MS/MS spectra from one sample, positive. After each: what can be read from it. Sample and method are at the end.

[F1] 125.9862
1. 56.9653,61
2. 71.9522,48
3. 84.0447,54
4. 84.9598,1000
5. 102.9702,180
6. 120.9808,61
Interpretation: Likely calcium adduct ion: CaC3H4NO2+. Eluted at 2.1 min.

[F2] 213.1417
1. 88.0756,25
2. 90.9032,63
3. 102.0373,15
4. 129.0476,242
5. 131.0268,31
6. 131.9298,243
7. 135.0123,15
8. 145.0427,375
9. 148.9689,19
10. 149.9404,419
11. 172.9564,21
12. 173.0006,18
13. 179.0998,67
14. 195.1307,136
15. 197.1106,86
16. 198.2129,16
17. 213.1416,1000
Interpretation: Reads as inorganic or metal-containing ion. A better scan would help confirm this. Eluted at 2.1 min.

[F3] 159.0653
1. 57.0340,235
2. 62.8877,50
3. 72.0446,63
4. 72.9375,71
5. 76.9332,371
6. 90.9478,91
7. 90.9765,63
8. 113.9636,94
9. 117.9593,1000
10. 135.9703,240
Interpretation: Reads as inorganic or metal-containing ion. A better scan would help confirm this. Eluted at 2.1 min.

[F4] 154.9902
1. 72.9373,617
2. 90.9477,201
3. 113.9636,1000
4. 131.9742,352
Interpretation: Reads as inorganic or metal-containing ion. Eluted at 2.1 min.

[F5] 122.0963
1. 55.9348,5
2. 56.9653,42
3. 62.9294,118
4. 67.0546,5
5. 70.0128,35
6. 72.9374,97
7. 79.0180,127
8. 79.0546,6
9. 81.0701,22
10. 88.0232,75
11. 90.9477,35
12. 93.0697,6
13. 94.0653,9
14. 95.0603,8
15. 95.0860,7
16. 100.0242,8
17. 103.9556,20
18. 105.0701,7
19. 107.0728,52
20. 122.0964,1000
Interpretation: Ion formula C8H12N+; adduct and structure open. A better scan would help confirm this. Eluted at 2.2 min.

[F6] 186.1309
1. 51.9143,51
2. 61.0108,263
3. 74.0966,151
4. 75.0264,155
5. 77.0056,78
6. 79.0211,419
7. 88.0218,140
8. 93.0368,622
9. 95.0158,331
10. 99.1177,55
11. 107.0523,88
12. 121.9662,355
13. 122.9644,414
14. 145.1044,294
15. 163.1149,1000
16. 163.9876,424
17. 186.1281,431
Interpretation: Best ion formula, uncertain: C10H20NS+. A better scan would help confirm this. Much of the strong signal is not assigned to this ion. Eluted at 2.2 min.

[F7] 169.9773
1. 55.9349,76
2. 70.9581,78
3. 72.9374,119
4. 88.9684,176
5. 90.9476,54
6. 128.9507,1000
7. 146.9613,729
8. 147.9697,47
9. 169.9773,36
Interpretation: Reads as inorganic or metal-containing ion. Eluted at 2.2 min.

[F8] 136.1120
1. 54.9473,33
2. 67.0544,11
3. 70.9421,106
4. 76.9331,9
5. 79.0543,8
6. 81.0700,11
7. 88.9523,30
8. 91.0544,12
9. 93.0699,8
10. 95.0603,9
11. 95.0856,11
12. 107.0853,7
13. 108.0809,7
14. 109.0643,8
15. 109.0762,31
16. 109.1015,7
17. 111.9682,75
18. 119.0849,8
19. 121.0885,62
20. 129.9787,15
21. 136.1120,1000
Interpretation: Ion formula C9H14N+; adduct and structure open. Eluted at 2.2 min.

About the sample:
Instrument: Q Exactive
This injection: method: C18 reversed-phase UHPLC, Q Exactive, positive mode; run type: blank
Data set: SEED - Rat Cecum
Repository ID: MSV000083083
